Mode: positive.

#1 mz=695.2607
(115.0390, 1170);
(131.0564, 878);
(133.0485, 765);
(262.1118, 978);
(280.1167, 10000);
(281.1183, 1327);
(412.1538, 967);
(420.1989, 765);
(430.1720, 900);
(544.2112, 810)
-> Tentative composition C29H44NO18+. What was isolated is the M+1 isotope of that ion. Retention time: 1.4 min.

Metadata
Organism or sample type: Cutibacterium acnes
MS platform: maXis
Strain: Propionibacterium acnes HL050PA1
Extract: methanol
Medium: fecal culture medium with bile salts
Method: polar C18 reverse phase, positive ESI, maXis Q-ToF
Time: 72 h anaerobic incubation
Material: bacterial culture
Title: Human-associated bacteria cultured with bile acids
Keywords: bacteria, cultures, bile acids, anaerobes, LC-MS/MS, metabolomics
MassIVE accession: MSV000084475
